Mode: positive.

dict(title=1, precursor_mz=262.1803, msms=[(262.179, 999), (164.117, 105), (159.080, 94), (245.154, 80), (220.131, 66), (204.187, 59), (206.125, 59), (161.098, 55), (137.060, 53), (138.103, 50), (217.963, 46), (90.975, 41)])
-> Neutral losses: NH3 to 245.154. Best ion formula, uncertain: C16H24NO2+. This scan alone may not settle the call. Confidence 0.86. RT = 7.5 min

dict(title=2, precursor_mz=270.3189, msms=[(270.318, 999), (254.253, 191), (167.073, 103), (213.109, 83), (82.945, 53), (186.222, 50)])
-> Best ion formula, uncertain: C18H40N+. This scan alone may not settle the call. RT = 7.4 min

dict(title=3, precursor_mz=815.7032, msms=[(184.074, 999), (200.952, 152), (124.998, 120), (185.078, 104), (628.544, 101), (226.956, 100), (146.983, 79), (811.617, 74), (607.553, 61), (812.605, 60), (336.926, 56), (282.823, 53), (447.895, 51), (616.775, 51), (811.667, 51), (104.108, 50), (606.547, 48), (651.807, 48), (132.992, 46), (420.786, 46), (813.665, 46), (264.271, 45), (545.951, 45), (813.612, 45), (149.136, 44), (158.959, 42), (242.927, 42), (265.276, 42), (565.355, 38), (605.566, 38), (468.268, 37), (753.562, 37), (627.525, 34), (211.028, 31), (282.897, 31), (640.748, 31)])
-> Fragments: 264.271 C18H34N+, 146.983 C4H4O4P+, 104.108 C5H14NO+. Likely the lipid SM 42:1;O2 (C47H95N2O6P, [M+H]+). Confidence 0.74. RT = 7.5 min

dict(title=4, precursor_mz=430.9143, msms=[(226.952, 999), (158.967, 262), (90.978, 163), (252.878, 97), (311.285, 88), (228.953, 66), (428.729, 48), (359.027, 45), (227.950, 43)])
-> Reads as inorganic or metal-containing ion. Confidence 0.80. RT = 7.5 min

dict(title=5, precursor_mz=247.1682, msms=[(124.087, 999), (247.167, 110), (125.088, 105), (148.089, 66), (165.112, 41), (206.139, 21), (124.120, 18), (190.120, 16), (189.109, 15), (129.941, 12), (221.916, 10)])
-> Main product ions: 165.112 C8H13N4+, 148.089 C8H10N3+, 124.087 C6H10N3+. Best ion formula, uncertain: C12H19N6+. Confidence 0.74. RT = 7.5 min

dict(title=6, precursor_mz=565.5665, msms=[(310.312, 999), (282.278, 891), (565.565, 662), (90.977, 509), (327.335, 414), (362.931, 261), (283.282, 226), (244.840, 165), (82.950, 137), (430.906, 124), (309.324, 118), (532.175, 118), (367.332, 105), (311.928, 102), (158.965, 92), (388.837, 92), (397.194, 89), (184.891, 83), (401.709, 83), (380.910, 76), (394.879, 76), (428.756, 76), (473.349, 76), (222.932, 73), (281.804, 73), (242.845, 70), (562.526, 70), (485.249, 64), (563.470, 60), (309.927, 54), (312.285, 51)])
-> Fragment formulas: 327.335 C20H43N2O+, 310.312 C20H40NO+, 309.324 C20H41N2+, 282.278 C18H36NO+. Best ion formula, uncertain: C36H73N2O2+. Confidence 0.53. RT = 7.4 min.
Structure candidates for C36H72N2O2 [M+H]+, most likely first: N-[2-(hexadecanoylamino)ethyl]octadecanamide, CCCCCCCCCCCCCCCCCC(=O)NCCNC(=O)CCCCCCCCCCCCCCC: 0.22; N-[4-(hexadecanoylamino)butyl]hexadecanamide, CCCCCCCCCCCCCCCC(=O)NCCCCNC(=O)CCCCCCCCCCCCCCC: 0.13; something else: 0.65

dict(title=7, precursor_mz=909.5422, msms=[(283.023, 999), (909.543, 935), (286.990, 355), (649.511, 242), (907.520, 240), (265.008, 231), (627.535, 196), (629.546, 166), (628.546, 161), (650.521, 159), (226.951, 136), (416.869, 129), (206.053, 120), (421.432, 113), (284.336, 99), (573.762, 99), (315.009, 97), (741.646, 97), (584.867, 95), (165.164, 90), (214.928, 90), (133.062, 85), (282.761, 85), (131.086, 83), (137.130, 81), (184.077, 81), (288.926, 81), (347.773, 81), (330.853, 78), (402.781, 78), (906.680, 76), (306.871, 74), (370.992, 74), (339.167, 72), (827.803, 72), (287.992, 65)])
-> Fragment formulas: 165.164 C12H21+, 133.062 C7H10NaO+, 131.086 C10H11+. Likely the lipid PI 38:4 (C47H83O13P, [M+Na]+). Confidence 0.74. RT = 7.5 min

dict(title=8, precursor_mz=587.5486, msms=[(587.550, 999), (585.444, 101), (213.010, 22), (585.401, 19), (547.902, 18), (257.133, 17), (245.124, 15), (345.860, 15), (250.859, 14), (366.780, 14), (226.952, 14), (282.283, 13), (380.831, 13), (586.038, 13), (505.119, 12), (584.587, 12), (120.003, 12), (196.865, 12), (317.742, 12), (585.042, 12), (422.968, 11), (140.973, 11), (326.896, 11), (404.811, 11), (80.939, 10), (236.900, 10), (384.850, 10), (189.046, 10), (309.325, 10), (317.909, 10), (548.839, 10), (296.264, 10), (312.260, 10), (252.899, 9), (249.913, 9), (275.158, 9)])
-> The ion is C36H72N2NaO2+. This ion alone may not settle the call. RT = 7.4 min

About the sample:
Organism or sample type: Homo sapiens
Mass spectrometer: maXis
Preparation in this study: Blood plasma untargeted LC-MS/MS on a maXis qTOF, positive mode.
Material: blood plasma
Time: 240 min after dosing
Treatment: probe drugs (omeprazole, dextromethorphan, caffeine, midazolam)
Method: LC-MS/MS positive mode maXis
Clinical group: after antibiotics
Data set: INN - Drug Metabolism Blood
Repository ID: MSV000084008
